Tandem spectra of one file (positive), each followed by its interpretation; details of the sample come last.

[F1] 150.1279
Dominant | 134.096 [C9H12N+ loss of CH4], 135.103
Minor | 93.061, 116.938, 120.082 [C8H10N+ loss of C2H6], 121.082, 136.106, 150.126 [C10H16N+ (precursor)]
Trace | 97.990, 116.053, 117.060, 118.066, 119.069, 138.970
Call: The ion is C10H16N+. Likely class: Pyridines and derivatives. A better scan would help confirm this. Estimated probability 0.98. Elutes at 1.1 min.

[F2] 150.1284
Dominant | 135.103
Major | 134.096 [C9H12N+ loss of CH4]
Minor | 120.082 [C8H10N+ loss of C2H6], 136.109, 150.129 [C10H16N+ (precursor)]
Trace | 92.058, 94.066 [C6H8N+ loss of C4H8], 106.067, 118.991, 121.080, 124.074, 130.109, 133.038, 148.115
Call: The ion is C10H16N+. A better scan would help confirm this. Estimated probability 0.96. Elutes at 3.3 min.

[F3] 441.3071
Dominant | 116.070 [C5H10NO2+], 185.167 [C10H21N2O+]
Major | 213.162
Minor | 167.085 [C13H11+], 186.166, 199.183, 229.154 [C11H21N2O3+], 375.870
Trace | 155.077, 157.102 [C12H13+], 225.079, 249.942, 265.097, 267.950
Call: Likely formula C22H40N4O5 ([M+H]+, ion C22H41N4O5+). A better scan would help confirm this. Estimated probability 0.87. Elutes at 3.5 min.

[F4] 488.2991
Dominant | 488.300 [C26H43NNaO6+ (precursor)]
Minor | 470.288 [C26H41NNaO5+ loss of H2O]
Trace | 181.083 [C8H14NaO3+], 227.151, 280.122, 319.245, 338.253 [C16H36NO6+ loss of C10H7Na], 412.284, 413.265 [C24H38NaO4+ loss of C2H5NO2], 414.270, 456.256, 471.292, 474.257, 486.245
Call: [M+Na]+ of C26H43NO6; a weak lead is glycocholic acid, CC(CCC(=O)NCC(=O)O)C1CCC2C3C(O)CC4CC(O)CCC4(C)C3CC(O)C12C or something close to it. Likely class: Steroids and steroid derivatives. Estimated probability 0.57. Elutes at 4.7 min.

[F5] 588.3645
Dominant | 184.074
Minor | 405.295, 408.835
Trace | 165.130, 175.078, 185.078, 192.947, 417.008, 435.214 [C20H36O8P+ loss of C10H19N], 456.301, 476.457, 499.251, 565.338, 573.196
Call: Tentatively the lipid PC 22:3 (C30H54NO8P, [M+H]+). Estimated probability 0.64. Elutes at 5.1 min.

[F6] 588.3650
Dominant | 184.074
Minor | 185.078, 331.156, 331.265 [C22H35O2+]
Trace | 113.041, 173.127, 213.155, 263.085, 275.049, 345.154, 414.221 [C17H37NO8P+ loss of C13H18], 464.744, 487.194, 548.450
Call: Tentatively the lipid PC 22:3 (C30H54NO8P, [M+H]+). Estimated probability 0.57. Elutes at 5.2 min.

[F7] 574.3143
Dominant | 184.073 [C5H15NO4P+]
Minor | 185.076, 367.182
Trace | 93.071 [C7H9+], 181.090, 224.095, 312.125 [C18H18NO4+], 349.660, 374.868, 413.107, 424.264 [C23H39NO4P+ loss of C5H10O5], 444.243, 475.240 [C23H40O8P+ loss of C5H9NO], 514.271
Call: Tentative composition C28H49NO9P+. A better scan would help confirm this. Estimated probability 0.77. Elutes at 5.3 min.
Structure candidates for C28H50NO10P [M+H-H2O]+, most likely first: 0.13 2-(prostaglandin H2)-glycero-3-phosphocholine, CCCCCC(O)C=CC1C2CC(OO2)C1CC=CCCCC(=O)OC(CO)COP(=O)([O-])OCC[N+](C)(C)C; 0.13 2-(prostaglandin E2)-glycero-3-phosphocholine, CCCCCC(O)C=CC1C(O)CC(=O)C1CC=CCCCC(=O)OC(CO)COP(=O)([O-])OCC[N+](C)(C)C; 0.74 something else

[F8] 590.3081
Dominant | 405.300 [C25H41O4+ loss of C3H8NO6P]
Major | 331.264 [C22H35O2+], 406.306
Minor | 184.074, 289.216 [C19H29O2+], 349.268, 387.294 [C25H39O3+]
Trace | 175.146 [C13H19+], 179.144 [C12H19O+], 180.147, 361.271 [C23H37O3+], 418.300, 468.258, 485.261
Call: Probably PS 22:3, C28H48NO10P, as [M+H]+. Estimated probability 0.74. Elutes at 5.5 min.

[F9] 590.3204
Dominant | 146.982, 531.249 [C27H41NaO7P+ loss of C3H9N]
Major | 407.255
Minor | 173.020, 184.076 [C12H10NO+], 318.936, 355.167, 385.277, 405.299, 408.259, 532.247 [C26H40NNaO7P+ loss of C4H10], 580.485, 590.313
Trace | 332.396
Call: Tentatively the lipid LPC 22:6 (C30H50NO7P, [M+Na]+). Estimated probability 0.57. Elutes at 6.0 min.

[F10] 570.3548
Dominant | 184.074
Minor | 104.107 [C5H14NO+], 146.982, 387.291 [C25H39O3+ loss of C5H14NO4P]
Trace | 165.084, 167.077, 173.017, 185.076, 199.035 [C5H12O6P+], 293.142, 363.286 [C23H39O3+], 408.106, 509.263, 570.355 [C30H53NO7P+ (precursor)]
Call: Likely formula C30H52NO7P ([M+H]+, ion C30H53NO7P+). Likely class: Glycerophospholipids. Estimated probability 0.81. Elutes at 6.2 min.

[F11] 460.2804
Dominant | 417.238 [C19H39NaO6P+ loss of C2H5N]
Major | 176.993
Minor | 120.965, 195.004, 267.286, 337.271 [C19H38NaO3+ loss of C2H6NO3P], 399.228 [C19H37NaO5P+ loss of C2H7NO], 400.228, 418.239
Trace | 162.954, 210.970, 308.948, 319.255, 364.969
Call: Tentatively the lipid LPE O-16:1 (C21H44NO6P, [M+Na]+). Estimated probability 0.57. Elutes at 6.4 min.

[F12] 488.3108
Dominant | 445.267 [C21H43NaO6P+ loss of C2H5N]
Major | 176.993, 446.268
Minor | 120.968 [C2H2O4P+], 145.998 [C2H6NNaO3P+], 195.010, 365.299 [C21H42NaO3+ loss of C2H6NO3P], 427.256 [C21H41NaO5P+ loss of C2H7NO]
Trace | 220.036, 228.983, 312.901, 447.268, 448.251, 488.305 [C23H48NNaO6P+ (precursor)]
Call: Tentatively the lipid LPE O-18:1 (C23H48NO6P, [M+Na]+). Estimated probability 0.55. Elutes at 6.9 min.

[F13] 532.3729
Dominant | 473.297 [C23H47NaO6P+ loss of C3H9N]
Major | 104.106 [C5H14NO+], 474.303
Minor | 475.304, 532.379 [C26H56NNaO6P+ (precursor)]
Trace | 177.035, 185.989, 218.929, 225.984, 237.116, 359.255, 373.232, 392.282, 436.975
Call: Tentatively the lipid LPC O-18:0 (C26H56NO6P, [M+Na]+). Estimated probability 0.65. Elutes at 7.0 min.

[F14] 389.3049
Dominant | 179.143 [C12H19O+]
Major | 123.081 [C8H11O+]
Minor | 107.091, 109.063 [C7H9O+], 109.102 [C8H13+], 119.087 [C9H11+], 135.083, 151.112 [C10H15O+], 161.136, 174.134, 177.129 [C12H17O+], 180.148, 389.300 [C25H41O3+ (precursor)]
Trace | 333.242 [C21H33O3+ loss of C4H8]
Call: Tentative composition C25H41O3+. Estimated probability 0.57. Elutes at 8.3 min.

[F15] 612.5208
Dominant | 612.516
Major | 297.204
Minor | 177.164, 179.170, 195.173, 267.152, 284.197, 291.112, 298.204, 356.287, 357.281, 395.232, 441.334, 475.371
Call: Tentative composition C36H70NO6+. Elutes at 8.5 min.

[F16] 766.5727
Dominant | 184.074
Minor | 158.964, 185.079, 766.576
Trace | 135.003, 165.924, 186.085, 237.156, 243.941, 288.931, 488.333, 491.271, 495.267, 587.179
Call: Tentative composition C44H81NO7P+. Likely class: Glycerophospholipids. Estimated probability 0.78. Elutes at 8.8 min.

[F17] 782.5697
Dominant | 184.074
Minor | 185.076, 764.561 [C44H79NO7P+ loss of H2O]
Trace | 186.085, 249.169, 295.952, 336.940, 378.222, 381.974, 422.894, 522.826, 575.482, 765.569, 766.552
Call: Probably PC 36:4, C44H80NO8P, as [M+H]+. Estimated probability 0.74. Elutes at 9.1 min.

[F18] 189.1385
Dominant | 134.098 [C9H12N+ loss of C3H5N]
Major | 149.120
Minor | 94.064 [C6H8N+ loss of C6H9N], 106.906, 121.088, 148.121, 149.072, 150.124, 173.105 [C11H13N2+ loss of CH4], 174.126
Trace | 159.088, 174.103
Call: Tentative composition C12H17N2+. Estimated probability 0.77. Elutes at 9.3 min.

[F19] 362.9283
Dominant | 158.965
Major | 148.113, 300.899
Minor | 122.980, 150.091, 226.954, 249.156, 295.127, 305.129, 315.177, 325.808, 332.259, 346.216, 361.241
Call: Reads as inorganic or metal-containing ion. A better scan would help confirm this. Estimated probability 0.74. Elutes at 9.3 min.

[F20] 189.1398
Dominant | 134.097 [C9H12N+ loss of C3H5N]
Major | 149.121
Minor | 100.955, 106.899, 128.965, 132.080 [C9H10N+ loss of C3H7N], 135.099, 145.086, 150.130, 160.112 [C11H14N+ loss of CH3N], 173.107 [C11H13N2+ loss of CH4], 174.111, 174.128, 189.137 [C12H17N2+ (precursor)]
Call: Likely formula C12H16N2 ([M+H]+, ion C12H17N2+). Estimated probability 0.85. Elutes at 9.8 min.
Structure candidates for C12H16N2 [M+H]+, most likely first: 0.15 2-(N,2,4,6-tetramethylanilino)acetonitrile, Cc1cc(C)c(N(C)CC#N)c(C)c1; 0.85 something else

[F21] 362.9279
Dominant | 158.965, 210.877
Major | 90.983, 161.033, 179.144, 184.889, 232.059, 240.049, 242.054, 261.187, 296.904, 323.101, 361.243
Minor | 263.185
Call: Reads as inorganic or metal-containing ion. A better scan would help confirm this. Estimated probability 0.73. Elutes at 9.8 min.

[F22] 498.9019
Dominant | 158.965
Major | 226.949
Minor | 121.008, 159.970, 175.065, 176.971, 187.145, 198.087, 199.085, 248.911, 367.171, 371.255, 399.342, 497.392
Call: Reads as inorganic or metal-containing ion. A better scan would help confirm this. Estimated probability 0.75. Elutes at 9.9 min.

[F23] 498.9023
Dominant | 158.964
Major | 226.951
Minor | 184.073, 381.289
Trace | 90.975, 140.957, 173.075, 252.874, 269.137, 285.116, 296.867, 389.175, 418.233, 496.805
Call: Reads as inorganic or metal-containing ion. A better scan would help confirm this. Estimated probability 0.74. Elutes at 9.9 min.

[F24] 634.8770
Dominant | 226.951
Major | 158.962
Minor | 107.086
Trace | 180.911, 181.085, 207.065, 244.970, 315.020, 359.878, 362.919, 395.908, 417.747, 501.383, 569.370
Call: Reads as inorganic or metal-containing ion. A better scan would help confirm this. Estimated probability 0.78. Elutes at 10.0 min.

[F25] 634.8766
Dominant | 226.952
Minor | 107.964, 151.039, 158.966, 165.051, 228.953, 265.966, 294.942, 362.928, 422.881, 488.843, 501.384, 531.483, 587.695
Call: Reads as inorganic or metal-containing ion. A better scan would help confirm this. Estimated probability 0.78. Elutes at 10.0 min.

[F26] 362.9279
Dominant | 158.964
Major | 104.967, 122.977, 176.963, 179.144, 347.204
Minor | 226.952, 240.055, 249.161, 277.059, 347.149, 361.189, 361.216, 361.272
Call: Reads as inorganic or metal-containing ion. A better scan would help confirm this. Estimated probability 0.67. Elutes at 10.4 min.

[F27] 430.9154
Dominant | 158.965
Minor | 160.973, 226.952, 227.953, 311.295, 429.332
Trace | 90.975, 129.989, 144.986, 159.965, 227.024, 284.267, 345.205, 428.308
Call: Reads as inorganic or metal-containing ion. A better scan would help confirm this. Estimated probability 0.73. Elutes at 10.5 min.

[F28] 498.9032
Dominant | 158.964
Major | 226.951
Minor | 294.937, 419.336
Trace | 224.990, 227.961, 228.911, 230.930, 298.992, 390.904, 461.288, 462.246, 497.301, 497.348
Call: Reads as inorganic or metal-containing ion. Estimated probability 0.80. Elutes at 10.5 min.

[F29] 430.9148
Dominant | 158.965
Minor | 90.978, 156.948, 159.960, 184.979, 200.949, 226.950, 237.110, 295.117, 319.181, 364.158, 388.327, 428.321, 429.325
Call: Reads as inorganic or metal-containing ion. A better scan would help confirm this. Estimated probability 0.76. Elutes at 10.5 min.

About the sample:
Species: Acropora yongei
MS platform: maXis
Sample metadata: method: C18 UPLC, positive ESI, maXis Q-TOF; extract: 70% methanol; material: coral tissue extract
Project: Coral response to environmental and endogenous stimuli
